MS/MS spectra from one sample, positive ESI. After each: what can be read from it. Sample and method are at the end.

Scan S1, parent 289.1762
76.039|3
83.049|5 C5H7O+
84.081|6 C5H10N+
86.096|4 C5H12N+
92.081|2
93.070|4
95.086|3
107.085|4 C8H11+ (C5H14N2O5 lost)
119.086|3
120.011|3
121.065|6 C8H9O+ (C5H16N2O4 lost)
121.101|3
123.081|3
130.086|73 C6H12NO2+ (C7H13NO3 lost)
131.086|2
143.085|3
144.102|100 C7H14NO2+ (C6H11NO3 lost)
145.102|3
147.116|2
149.095|4
155.086|3
161.095|3
173.096|9 C12H13O+ (CH12N2O4 lost)
177.999|3
189.090|3
189.127|3
191.108|3
209.117|5 C12H17O3+ (CH8N2O2 lost)
225.163|2
229.162|3
243.170|7 C12H23N2O3+ (CH2O2 lost)
253.160|6
271.135|4
271.169|11
272.090|3
289.177|38 C13H25N2O5+ (precursor)
Identity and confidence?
Ion formula probably C13H25N2O5+. Estimated probability 0.59. Eluted at 8.5 min.

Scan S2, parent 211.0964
69.070|10 C5H9+ (C6H6O4 lost)
81.070|8 C6H9+ (C5H6O4 lost)
83.049|6 C5H7O+ (C6H8O3 lost)
85.028|8 C4H5O2+ (C7H10O2 lost)
85.040|10
87.044|9 C4H7O2+ (C7H8O2 lost)
91.054|8 C7H7+ (C4H8O4 lost)
95.049|8 C6H7O+ (C5H8O3 lost)
97.065|10 C6H9O+ (C5H6O3 lost)
105.070|13 C8H9+ (C3H6O4 lost)
107.049|6 C7H7O+ (C4H8O3 lost)
109.065|10 C7H9O+ (C4H6O3 lost)
111.044|12 C6H7O2+ (C5H8O2 lost)
111.080|8 C7H11O+ (C4H4O3 lost)
113.034|26
115.039|9
119.086|13 C9H11+ (C2H4O4 lost)
125.096|32 C8H13O+ (C3H2O3 lost)
133.101|11 C10H13+ (CH2O4 lost)
137.059|10 C8H9O2+ (C3H6O2 lost)
137.096|7 C9H13O+ (C2H2O3 lost)
141.102|100
147.081|10 C10H11O+ (CH2O2 + H2O lost)
147.116|11
151.075|27 C9H11O2+ (C2H4O2 lost)
151.112|9
165.091|18 C10H13O2+ (CH2O2 lost)
169.097|23
175.075|9 C11H11O2+ (2 H2O lost)
175.111|7
180.063|9
193.050|7
193.086|49 C11H13O3+ (H2O lost)
193.122|22
193.159|7
211.094|28
Best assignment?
Composition C11H15O4+; not identified further. Estimated probability 0.98. Eluted at 8.5 min.
Chance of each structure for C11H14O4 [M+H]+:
  Nemanecin C, CC1=CC2=CC(=O)C(C)(O)C(O)C2CO1 14%
  other 86%

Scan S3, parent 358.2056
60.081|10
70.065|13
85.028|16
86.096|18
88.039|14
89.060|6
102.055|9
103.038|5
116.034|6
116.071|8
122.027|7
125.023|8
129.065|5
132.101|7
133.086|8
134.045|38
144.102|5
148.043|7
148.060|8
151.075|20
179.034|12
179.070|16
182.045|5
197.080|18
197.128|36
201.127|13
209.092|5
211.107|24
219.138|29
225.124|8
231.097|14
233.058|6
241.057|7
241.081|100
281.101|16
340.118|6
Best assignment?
Low-mass fragments fit 133.086 C6H13O3+, 132.101 C6H14NO2+, 125.023 C6H5O3+, 116.071 C5H10NO2+, 116.034 C4H6NO3+, 102.055 C4H8NO2+, 89.060 C4H9O2+, 88.039 C3H6NO2+, 86.096 C5H12N+, 85.028 C4H5O2+, 70.065 C4H8N+, 60.081 C3H10N+. Eluted at 8.5 min.

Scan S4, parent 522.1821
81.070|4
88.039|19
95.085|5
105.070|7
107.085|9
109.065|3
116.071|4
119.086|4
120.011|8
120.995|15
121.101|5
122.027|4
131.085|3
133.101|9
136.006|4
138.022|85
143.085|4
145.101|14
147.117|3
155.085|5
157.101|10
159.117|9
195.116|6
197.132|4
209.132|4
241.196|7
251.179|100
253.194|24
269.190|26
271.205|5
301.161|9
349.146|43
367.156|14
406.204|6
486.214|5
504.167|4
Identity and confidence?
Low-mass fragments fit 159.117 C12H15+, 157.101 C12H13+, 155.085 C12H11+, 145.101 C11H13+, 133.101 C10H13+, 107.085 C8H11+, 105.070 C8H9+, 95.085 C7H11+, 88.039 C3H6NO2+. Tentative formulas, best first: C22H36NO9S2+ (score 0.16, explains 97%). Eluted at 8.5 min.

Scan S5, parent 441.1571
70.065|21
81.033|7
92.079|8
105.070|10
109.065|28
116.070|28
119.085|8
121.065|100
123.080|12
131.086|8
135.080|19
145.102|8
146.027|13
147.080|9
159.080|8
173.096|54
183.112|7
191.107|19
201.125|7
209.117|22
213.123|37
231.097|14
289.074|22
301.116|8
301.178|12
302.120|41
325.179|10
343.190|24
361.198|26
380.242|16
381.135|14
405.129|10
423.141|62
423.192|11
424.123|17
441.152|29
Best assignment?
Low-mass fragments fit 135.080 C9H11O+, 131.086 C10H11+, 123.080 C8H11O+, 121.065 C8H9O+, 119.085 C9H11+, 116.070 C5H10NO2+, 109.065 C7H9O+, 105.070 C8H9+, 81.033 C5H5O+, 70.065 C4H8N+. Eluted at 8.5 min.

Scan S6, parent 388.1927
60.081|11 C3H10N+
70.065|8 C4H8N+
81.070|10 C6H9+
85.028|25 C4H5O2+
86.096|11 C5H12N+
88.039|15 C3H6NO2+
97.065|10 C6H9O+
101.060|15 C5H9O2+
107.085|8 C8H11+
116.070|32 C5H10NO2+
122.027|35 C3H8NO2S+
126.023|9 C2H8NO3S+
132.065|8 C5H10NO3+
145.086|8 C7H13O3+
145.101|10 C11H13+
157.101|14 C12H13+
185.095|11 C13H13O+
203.106|14 C13H15O2+ (C9H15NOS lost)
209.132|8 C16H17+ (C6H13NO3S lost)
225.164|8 C17H21+ (C5H9NO3S lost)
227.143|12 C16H19O+ (C6H11NO2S lost)
231.101|17 C14H15O3+ (C8H15NS lost)
245.148|16
249.112|21
249.146|16
253.158|13 C18H21O+ (C4H9NO2S lost)
267.175|100 C19H23O+ (C3H7NO2S lost)
317.225|19
318.953|8
323.236|8
335.235|49
340.263|13
352.263|29
353.246|18
370.169|17
370.274|26
Best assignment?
Ion formula probably C22H30NO3S+. This ion alone may not settle the call. Estimated probability 0.89. Eluted at 8.5 min.

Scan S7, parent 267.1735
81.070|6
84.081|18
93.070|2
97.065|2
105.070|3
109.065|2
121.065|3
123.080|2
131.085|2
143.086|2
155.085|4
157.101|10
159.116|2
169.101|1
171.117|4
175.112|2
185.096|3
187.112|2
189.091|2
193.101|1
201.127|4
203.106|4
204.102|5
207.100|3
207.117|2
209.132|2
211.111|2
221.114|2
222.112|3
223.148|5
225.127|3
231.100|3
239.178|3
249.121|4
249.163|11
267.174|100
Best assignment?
Precursor loses H2O to 249.163, CO to 239.178, C3H6 to 225.127, C4H8 to 211.111. Low-mass fragments fit 171.117 C13H15+, 169.101 C13H13+, 159.116 C12H15+, 157.101 C12H13+, 155.085 C12H11+, 143.086 C11H11+, 131.085 C10H11+, 123.080 C8H11O+, 121.065 C8H9O+, 109.065 C7H9O+, 105.070 C8H9+, 97.065 C6H9O+, 93.070 C7H9+, 81.070 C6H9+. Eluted at 8.6 min.

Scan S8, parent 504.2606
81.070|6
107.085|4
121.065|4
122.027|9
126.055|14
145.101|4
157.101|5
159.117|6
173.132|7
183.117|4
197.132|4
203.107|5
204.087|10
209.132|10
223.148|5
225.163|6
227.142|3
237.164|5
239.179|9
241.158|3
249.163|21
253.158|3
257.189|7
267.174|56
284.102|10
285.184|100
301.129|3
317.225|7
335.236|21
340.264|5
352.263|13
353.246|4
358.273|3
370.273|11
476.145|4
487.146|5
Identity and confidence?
Low-mass fragments fit 173.132 C13H17+, 159.117 C12H15+, 157.101 C12H13+, 126.055 C6H8NO2+, 81.070 C6H9+. Eluted at 8.6 min.

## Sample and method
Organism or sample type: Homo sapiens
Preparation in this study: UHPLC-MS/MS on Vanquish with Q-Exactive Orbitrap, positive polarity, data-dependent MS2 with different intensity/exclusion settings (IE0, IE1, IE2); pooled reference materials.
Material: meconium
Method: LC-MS/MS positive, data-dependent MS2 setting IE2
Title: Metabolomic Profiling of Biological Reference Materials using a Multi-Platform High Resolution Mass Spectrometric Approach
